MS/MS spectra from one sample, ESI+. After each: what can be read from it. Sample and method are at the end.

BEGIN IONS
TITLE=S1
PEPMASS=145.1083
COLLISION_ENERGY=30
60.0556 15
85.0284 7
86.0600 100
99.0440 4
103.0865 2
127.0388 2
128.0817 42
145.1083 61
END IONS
[M+H]+ of C5H12N4O, probably 4-guanidinobutanamide, NC(=O)CCCN=C(N)N. tR 0.7 min.
Annotated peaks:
- 86.0600 C4H8NO+ (loss of CH5N3)
- 128.0817 C5H10N3O+ (loss of NH3)
- 145.1083 precursor
Candidates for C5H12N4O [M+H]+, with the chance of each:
- 4-guanidinobutanamide, NC(=O)CCCN=C(N)N: 81%
- something else: 19%

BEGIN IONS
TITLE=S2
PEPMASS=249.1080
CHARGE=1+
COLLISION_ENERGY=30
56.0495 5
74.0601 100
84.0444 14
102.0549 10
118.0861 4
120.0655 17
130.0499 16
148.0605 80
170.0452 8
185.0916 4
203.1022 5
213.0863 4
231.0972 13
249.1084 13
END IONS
[M+H]+ of C9H16N2O6; a weak lead is Thr-Glu, CC(O)C(N)C(=O)NC(CCC(=O)O)C(=O)O or something close to it. Class: Carboxylic acids and derivatives. tR 0.7 min.
Annotated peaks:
- 56.0495 C3H6N+ (loss of C6H11NO6)
- 74.0601 C3H8NO+ (loss of C6H9NO5)
- 84.0444 C4H6NO+ (loss of C5H11NO5)
- 102.0549 C4H8NO2+ (loss of C5H9NO4)
- 120.0655 C4H10NO3+ (loss of C5H7NO3)
- 130.0499 C5H8NO3+ (loss of C4H9NO3)
- 148.0605 C5H10NO4+ (loss of C4H7NO2)
- 170.0452 C7H8NO4+ (loss of C2H9NO2)
- 185.0916 C8H13N2O3+ (loss of CH2O2 + H2O)
- 203.1022 C8H15N2O4+ (loss of CH2O2)
- 213.0863 C9H13N2O4+ (loss of 2 H2O)
- 231.0972 C9H15N2O5+ (loss of H2O)
- 249.1084 precursor
Candidates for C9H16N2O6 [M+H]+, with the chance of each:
- Thr-Glu, CC(O)C(N)C(=O)NC(CCC(=O)O)C(=O)O: 69%
- something else: 31%

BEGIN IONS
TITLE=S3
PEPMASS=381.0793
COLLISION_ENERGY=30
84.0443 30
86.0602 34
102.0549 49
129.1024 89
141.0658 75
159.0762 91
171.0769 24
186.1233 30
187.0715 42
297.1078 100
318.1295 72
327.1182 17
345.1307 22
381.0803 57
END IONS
By mass alone: 159.0762 C6H11N2O3+, 141.0658 C6H9N2O2+, 129.1024 C6H13N2O+, 102.0549 C4H8NO2+, 86.0602 C4H8NO+, 84.0443 C4H6NO+. Possible markers: 84.0443 (glutamate or glutamine fragment). tR 0.7 min.

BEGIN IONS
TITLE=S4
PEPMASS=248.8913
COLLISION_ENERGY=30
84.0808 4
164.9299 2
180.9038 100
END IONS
Likely inorganic or metal-containing ion. tR 0.6 min.

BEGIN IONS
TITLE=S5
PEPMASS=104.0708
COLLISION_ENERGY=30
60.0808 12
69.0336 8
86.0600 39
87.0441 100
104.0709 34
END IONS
[M+H]+ of C4H9NO2, probably gamma-Aminobutyric acid, NCCCC(=O)O. The spectrum may be mixed. tR 0.6 min.
Annotated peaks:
- 60.0808 C3H10N+ (loss of CO2)
- 69.0336 C4H5O+ (loss of H2O + NH3)
- 86.0600 C4H8NO+ (loss of H2O)
- 87.0441 C4H7O2+ (loss of NH3)
- 104.0709 precursor
Candidates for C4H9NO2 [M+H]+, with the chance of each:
- gamma-Aminobutyric acid, NCCCC(=O)O: 74%
- something else: 26%

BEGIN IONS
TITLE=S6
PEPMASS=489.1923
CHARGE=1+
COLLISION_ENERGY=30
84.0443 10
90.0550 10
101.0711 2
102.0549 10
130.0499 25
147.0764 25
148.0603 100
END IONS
Tentative formulas, best first: C17H33N2O14+ (score 0.90, explains 93%). If C17H33N2O14+: main product ions: 148.0603 C5H10NO4+, 147.0764 C5H11N2O3+, 130.0499 C5H8NO3+, 102.0549 C4H8NO2+, 90.0550 C3H8NO2+, 84.0443 C4H6NO+. tR 0.7 min.

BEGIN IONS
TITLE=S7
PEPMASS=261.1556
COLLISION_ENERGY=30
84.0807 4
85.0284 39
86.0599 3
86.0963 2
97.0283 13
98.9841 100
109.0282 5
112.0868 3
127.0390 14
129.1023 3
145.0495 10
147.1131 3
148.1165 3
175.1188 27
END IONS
Ion formula C10H21N4O4+; adduct and structure open. Another ion of the same compound would help confirm this. Much of the strong signal is not assigned to this ion. The spectrum may be mixed. tR 0.7 min.

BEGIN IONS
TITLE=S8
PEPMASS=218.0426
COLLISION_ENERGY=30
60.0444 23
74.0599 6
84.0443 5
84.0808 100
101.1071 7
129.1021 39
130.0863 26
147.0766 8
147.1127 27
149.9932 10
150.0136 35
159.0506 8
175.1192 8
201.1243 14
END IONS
By mass alone: 74.0599 C3H8NO+, 60.0444 C2H6NO+. tR 0.6 min.

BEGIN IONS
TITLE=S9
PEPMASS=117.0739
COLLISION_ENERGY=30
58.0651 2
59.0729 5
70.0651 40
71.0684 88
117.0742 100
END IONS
Ion formula C5H10NO2+; adduct and structure open. What was isolated is the M+1 isotope of that ion. tR 0.7 min.

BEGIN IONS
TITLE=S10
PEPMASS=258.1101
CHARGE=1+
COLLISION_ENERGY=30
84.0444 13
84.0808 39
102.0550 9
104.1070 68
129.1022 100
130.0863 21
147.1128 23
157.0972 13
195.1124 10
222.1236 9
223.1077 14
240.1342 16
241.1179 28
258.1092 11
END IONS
Ion formula C8H21NO6P+; adduct and structure open. The spectrum may be mixed. tR 0.7 min.

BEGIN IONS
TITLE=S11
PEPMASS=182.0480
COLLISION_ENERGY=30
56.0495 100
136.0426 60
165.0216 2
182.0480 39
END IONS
[M+H]+ of C5H11NO4S, probably methionine sulfone, CS(=O)(=O)CCC(N)C(=O)O. Class: Carboxylic acids and derivatives. tR 0.6 min.
Annotated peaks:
- 56.0495 C3H6N+ (loss of C2H6O4S)
- 136.0426 C4H10NO2S+ (loss of CH2O2)
- 182.0480 precursor
Candidates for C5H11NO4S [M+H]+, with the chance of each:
- methionine sulfone, CS(=O)(=O)CCC(N)C(=O)O: 86%
- something else: 14%

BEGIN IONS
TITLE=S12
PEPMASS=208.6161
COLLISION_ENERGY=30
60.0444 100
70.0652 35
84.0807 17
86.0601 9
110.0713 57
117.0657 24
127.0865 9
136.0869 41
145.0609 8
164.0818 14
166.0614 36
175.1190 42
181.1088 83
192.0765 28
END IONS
No annotation. The spectrum may be mixed. tR 0.7 min.

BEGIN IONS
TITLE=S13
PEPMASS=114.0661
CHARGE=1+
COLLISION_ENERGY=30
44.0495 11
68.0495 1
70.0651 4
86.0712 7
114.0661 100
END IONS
Likely formula C4H7N3O ([M+H]+, ion C4H8N3O+). tR 0.6 min.
Annotated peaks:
- 44.0495 C2H6N+ (loss of C2H2N2O)
- 86.0712 C3H8N3+ (loss of CO)
- 114.0661 precursor
Candidates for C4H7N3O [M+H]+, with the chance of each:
- Creatinine, Cn1cc(O)nc1N: 13%
- something else: 87%

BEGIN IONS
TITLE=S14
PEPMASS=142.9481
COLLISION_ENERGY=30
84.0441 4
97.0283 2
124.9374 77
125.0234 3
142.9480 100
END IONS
Losses from the precursor: H2O to 124.9374. tR 0.6 min.

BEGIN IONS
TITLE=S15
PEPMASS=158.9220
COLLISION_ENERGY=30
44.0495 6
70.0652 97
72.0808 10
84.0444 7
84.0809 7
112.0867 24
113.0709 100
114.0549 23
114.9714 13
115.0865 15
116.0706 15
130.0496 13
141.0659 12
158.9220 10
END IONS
Unassigned. tR 0.6 min.

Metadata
Organism or sample type: Lacticaseibacillus casei
Instrument: Thermo Orbitrap Exploris 120
Genotype: evolved strain
Material: bacterial cells
Time: 2 hours
Treatment: hydrogen peroxide oxidative stress
Dose: 1.5 mM
Medium: MRS
Method: positive ion mode, reversed phase
Project: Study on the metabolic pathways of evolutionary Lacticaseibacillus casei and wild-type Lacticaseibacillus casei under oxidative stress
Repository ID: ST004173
